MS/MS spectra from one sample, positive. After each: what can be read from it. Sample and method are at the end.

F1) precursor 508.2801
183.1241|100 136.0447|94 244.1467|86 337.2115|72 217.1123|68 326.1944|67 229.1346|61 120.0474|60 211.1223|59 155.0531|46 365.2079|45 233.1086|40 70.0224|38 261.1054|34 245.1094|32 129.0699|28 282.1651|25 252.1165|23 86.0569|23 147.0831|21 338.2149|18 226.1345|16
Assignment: Formula: undetermined. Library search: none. RT = 181 s

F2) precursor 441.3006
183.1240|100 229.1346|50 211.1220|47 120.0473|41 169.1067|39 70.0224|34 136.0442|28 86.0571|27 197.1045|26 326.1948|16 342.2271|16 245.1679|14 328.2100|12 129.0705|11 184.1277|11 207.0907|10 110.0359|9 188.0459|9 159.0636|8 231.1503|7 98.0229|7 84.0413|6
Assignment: Low-mass fragments fit 98.0229 C4H4NO2+. Formula: undetermined. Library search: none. RT = 182 s

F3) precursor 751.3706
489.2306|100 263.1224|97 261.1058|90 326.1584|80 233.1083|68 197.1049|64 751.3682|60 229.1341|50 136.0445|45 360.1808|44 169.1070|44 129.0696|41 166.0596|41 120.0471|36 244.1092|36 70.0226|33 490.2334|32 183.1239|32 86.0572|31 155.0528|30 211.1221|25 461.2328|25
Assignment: Formula: undetermined. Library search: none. RT = 186 s

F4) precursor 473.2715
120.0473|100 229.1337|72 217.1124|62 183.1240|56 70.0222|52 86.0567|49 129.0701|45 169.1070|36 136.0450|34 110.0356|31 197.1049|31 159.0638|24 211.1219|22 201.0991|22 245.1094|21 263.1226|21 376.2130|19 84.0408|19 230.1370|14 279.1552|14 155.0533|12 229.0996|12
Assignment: Formula: undetermined. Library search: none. RT = 188 s

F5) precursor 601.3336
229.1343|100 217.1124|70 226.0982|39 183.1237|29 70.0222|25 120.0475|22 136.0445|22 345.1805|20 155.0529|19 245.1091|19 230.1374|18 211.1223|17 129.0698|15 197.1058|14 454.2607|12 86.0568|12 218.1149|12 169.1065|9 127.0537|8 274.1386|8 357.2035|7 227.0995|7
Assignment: Low-mass fragments fit 127.0537 C10H7+. Formula: undetermined. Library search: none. RT = 189 s

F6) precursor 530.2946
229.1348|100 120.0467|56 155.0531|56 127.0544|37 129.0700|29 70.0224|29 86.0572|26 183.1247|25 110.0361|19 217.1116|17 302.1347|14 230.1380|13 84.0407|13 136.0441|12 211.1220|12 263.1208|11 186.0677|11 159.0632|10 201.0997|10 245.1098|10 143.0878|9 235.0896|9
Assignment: Low-mass fragments fit 127.0544 C10H7+. Formula: undetermined. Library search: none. RT = 192 s

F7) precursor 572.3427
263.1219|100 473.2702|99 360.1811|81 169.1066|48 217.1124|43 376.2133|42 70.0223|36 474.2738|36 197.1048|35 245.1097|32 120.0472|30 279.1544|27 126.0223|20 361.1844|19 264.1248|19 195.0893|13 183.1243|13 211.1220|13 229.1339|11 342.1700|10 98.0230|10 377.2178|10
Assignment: Low-mass fragments fit 98.0230 C4H4NO2+. Formula: undetermined. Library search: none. RT = 195 s

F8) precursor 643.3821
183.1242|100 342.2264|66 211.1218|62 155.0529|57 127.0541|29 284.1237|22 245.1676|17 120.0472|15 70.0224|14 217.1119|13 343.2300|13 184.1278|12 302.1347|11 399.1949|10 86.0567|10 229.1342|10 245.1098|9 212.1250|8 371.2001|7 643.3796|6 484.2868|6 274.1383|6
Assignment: Low-mass fragments fit 127.0541 C10H7+. Formula: undetermined. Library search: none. RT = 206 s

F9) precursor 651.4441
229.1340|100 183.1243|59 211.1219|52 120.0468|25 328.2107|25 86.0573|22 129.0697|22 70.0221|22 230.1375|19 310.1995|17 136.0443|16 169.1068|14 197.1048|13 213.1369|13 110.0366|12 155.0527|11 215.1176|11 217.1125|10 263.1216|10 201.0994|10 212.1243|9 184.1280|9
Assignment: Formula: undetermined. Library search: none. RT = 210 s

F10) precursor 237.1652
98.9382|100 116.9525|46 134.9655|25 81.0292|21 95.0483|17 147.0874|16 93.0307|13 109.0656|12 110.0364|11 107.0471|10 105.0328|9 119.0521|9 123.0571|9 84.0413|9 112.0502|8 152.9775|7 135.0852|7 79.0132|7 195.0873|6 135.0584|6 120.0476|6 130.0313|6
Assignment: Formula: undetermined. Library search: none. RT = 222 s

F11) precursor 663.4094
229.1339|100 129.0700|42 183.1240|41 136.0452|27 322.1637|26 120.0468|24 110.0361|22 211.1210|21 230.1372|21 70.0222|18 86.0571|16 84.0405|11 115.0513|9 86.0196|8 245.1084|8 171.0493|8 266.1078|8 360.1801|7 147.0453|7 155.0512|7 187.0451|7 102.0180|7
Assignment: Low-mass fragments fit 102.0180 C3H4NO3+. Formula: undetermined. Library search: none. RT = 223 s

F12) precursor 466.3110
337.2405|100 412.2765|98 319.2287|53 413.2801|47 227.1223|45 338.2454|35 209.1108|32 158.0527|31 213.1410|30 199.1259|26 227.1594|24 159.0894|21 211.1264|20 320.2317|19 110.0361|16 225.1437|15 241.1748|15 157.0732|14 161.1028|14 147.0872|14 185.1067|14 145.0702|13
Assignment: Formula: undetermined. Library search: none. RT = 229 s

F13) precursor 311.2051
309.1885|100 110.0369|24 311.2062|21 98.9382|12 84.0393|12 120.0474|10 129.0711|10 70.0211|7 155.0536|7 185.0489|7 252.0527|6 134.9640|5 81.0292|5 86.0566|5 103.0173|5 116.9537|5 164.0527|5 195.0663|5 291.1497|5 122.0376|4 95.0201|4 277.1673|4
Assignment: Candidate ion formulas, none certain: C18H31O2S+ 0.09. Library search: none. RT = 234 s

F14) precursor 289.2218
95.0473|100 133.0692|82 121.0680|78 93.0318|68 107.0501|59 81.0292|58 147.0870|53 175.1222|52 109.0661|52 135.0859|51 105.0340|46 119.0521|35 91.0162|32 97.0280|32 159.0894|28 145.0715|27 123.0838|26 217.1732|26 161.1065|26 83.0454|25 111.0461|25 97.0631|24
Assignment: Formula: undetermined. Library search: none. RT = 235 s

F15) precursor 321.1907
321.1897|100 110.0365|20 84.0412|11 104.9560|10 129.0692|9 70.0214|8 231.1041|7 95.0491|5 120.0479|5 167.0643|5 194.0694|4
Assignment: Low-mass fragments fit 95.0491 C6H7O+. Formula: undetermined. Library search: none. RT = 255 s

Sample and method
Organism or sample type: Paenibacillus
Mass spectrometer: impact HD
Study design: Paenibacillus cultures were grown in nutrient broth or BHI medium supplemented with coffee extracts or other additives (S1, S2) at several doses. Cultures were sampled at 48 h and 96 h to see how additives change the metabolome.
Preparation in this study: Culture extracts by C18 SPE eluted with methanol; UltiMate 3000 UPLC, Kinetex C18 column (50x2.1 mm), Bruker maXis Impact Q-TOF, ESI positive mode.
Treatment: no additive
Material: bacterial culture extract
Time: 96 h
Medium: Nutrient Broth
Data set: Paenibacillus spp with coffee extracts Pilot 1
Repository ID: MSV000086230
